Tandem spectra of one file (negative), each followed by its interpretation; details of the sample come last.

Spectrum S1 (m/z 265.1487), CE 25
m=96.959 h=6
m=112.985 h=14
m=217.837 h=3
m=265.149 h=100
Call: Best ion formula, uncertain: C12H25O4S-. A better scan would help confirm this. Retention time: 16.8 min.

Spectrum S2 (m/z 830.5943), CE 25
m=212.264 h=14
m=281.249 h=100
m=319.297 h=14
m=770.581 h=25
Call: Probably PC 36:2, C44H84NO8P, as [M+HCOO]-. Retention time: 16.7 min.
Peaks: 281.249 = C18H33O2-

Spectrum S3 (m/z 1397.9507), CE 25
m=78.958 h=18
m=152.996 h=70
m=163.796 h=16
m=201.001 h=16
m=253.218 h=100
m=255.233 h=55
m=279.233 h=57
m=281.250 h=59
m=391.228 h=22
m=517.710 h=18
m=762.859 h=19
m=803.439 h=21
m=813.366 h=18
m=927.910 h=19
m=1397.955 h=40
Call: Likely formula C77H140O17P2 ([M-H]-, ion C77H139O17P2-). A better scan would help confirm this. Retention time: 16.8 min.
Peaks: 1397.955 = precursor; 391.228 = C26H31O3-; 281.250 = C18H33O2-; 279.233 = C18H31O2-; 255.233 = C16H31O2-; 253.218 = C16H29O2-; 152.996 = C3H6O5P-

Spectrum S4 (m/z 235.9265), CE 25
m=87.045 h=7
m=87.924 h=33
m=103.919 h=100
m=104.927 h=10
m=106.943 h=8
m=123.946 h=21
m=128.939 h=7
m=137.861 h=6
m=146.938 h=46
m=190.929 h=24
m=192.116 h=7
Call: Reads as inorganic or metal-containing ion. Retention time: 16.8 min.

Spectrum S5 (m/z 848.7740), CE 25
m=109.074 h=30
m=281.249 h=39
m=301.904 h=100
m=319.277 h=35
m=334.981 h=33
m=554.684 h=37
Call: Best ion formula, uncertain: C53H102NO6-. A better scan would help confirm this. Much of the strong signal is not assigned to this ion. Retention time: 16.8 min.

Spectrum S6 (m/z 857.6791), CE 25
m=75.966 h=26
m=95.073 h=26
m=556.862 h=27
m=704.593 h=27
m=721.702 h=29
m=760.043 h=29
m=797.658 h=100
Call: A weak lead: SM 41:2;O2, C46H91N2O6P, [M+CH3COO]-. Retention time: 16.8 min.

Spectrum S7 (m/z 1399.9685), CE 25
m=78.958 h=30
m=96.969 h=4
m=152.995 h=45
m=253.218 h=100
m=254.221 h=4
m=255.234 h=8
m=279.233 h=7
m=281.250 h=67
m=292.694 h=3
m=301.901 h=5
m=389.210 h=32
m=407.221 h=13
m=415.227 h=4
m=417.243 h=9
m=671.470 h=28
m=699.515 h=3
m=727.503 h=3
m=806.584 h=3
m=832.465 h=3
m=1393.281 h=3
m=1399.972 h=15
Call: Best ion formula, uncertain: C77H141O17P2-. A better scan would help confirm this. Retention time: 16.8 min.
Peaks: 1399.972 = precursor; 417.243 = C21H38O6P-; 407.221 = C19H36O7P-; 389.210 = C19H34O6P-; 281.250 = C18H33O2-; 279.233 = C18H31O2-; 255.234 = C16H31O2-; 253.218 = C16H29O2-; 152.995 = C3H6O5P-

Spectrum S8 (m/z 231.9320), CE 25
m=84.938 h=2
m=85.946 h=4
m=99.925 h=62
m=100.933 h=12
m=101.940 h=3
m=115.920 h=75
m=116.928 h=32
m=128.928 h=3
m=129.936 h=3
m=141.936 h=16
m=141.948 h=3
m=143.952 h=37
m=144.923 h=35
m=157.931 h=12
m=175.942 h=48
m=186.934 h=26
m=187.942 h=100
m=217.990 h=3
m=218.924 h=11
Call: Reads as inorganic or metal-containing ion. Retention time: 16.8 min.

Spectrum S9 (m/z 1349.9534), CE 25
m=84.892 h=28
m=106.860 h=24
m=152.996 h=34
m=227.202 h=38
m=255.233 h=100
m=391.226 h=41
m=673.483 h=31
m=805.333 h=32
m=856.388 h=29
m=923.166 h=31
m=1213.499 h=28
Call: A weak lead: CL 64:1, C73H140O17P2, [M-H]-. Retention time: 16.8 min.
Peaks: 391.226 = C19H36O6P-; 255.233 = C16H31O2-; 227.202 = C14H27O2-; 152.996 = C3H6O5P-

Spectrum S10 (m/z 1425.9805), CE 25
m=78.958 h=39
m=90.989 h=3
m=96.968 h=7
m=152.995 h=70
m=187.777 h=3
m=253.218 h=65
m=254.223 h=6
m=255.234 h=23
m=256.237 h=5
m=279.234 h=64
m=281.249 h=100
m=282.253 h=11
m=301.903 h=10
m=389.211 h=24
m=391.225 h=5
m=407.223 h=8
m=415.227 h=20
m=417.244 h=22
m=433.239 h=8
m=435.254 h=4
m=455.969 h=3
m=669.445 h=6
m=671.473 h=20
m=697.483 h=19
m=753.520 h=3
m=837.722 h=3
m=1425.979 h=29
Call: Best ion formula, uncertain: C79H143O17P2-. Likely class: Glycerophospholipids. Retention time: 16.7 min.
Peaks: 1425.979 = precursor; 435.254 = C21H40O7P-; 433.239 = C28H33O4-; 417.244 = C28H33O3-; 415.227 = C21H36O6P-; 407.223 = C19H36O7P-; 389.211 = C19H34O6P-; 281.249 = C18H33O2-; 279.234 = C18H31O2-; 255.234 = C16H31O2-; 253.218 = C16H29O2-; 152.995 = C3H6O5P-

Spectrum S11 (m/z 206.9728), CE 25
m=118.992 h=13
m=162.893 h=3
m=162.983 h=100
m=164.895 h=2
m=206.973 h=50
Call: Reads as inorganic or metal-containing ion. Retention time: 16.8 min.

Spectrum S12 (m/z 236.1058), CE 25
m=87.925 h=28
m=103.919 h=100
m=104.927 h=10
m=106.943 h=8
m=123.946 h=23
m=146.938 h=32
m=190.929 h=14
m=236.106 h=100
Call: Reads as inorganic or metal-containing ion. The spectrum may be mixed. Retention time: 16.8 min.

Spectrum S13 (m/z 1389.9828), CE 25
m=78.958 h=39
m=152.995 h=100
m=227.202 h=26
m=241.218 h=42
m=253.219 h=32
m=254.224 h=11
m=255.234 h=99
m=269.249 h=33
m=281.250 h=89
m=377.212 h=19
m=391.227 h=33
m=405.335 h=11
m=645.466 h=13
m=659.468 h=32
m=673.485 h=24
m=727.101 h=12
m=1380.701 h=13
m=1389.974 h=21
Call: Best ion formula, uncertain: C76H143O17P2-. Retention time: 16.8 min.
Peaks: 1389.974 = precursor; 391.227 = C19H36O6P-; 377.212 = C18H34O6P-; 281.250 = C18H33O2-; 269.249 = C17H33O2-; 255.234 = C16H31O2-; 253.219 = C16H29O2-; 241.218 = C15H29O2-; 227.202 = C14H27O2-

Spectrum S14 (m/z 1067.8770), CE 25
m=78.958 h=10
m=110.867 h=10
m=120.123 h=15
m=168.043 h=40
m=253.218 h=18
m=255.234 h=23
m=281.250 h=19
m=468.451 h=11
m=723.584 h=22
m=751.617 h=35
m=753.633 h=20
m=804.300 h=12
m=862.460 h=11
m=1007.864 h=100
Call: Best ion formula, uncertain: C62H120N2O9P-. Retention time: 16.8 min.

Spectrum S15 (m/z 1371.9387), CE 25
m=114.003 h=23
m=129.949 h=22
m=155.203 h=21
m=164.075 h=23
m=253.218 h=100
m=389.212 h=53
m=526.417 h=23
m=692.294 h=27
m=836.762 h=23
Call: Likely formula C75H138O17P2 ([M-H]-, ion C75H137O17P2-). Retention time: 16.8 min.

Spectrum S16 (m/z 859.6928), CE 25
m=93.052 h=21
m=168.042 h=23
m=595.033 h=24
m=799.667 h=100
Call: Best ion formula, uncertain: C48H96N2O8P-. A better scan would help confirm this. Retention time: 16.8 min.

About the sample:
Source: Homo sapiens
MS platform: ABI Sciex 6600 TripleTOF
Study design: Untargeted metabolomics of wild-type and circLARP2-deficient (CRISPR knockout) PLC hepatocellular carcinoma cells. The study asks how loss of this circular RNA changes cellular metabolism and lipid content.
Material: Cultured cells
Genotype: circLARP2 knockout
Strain: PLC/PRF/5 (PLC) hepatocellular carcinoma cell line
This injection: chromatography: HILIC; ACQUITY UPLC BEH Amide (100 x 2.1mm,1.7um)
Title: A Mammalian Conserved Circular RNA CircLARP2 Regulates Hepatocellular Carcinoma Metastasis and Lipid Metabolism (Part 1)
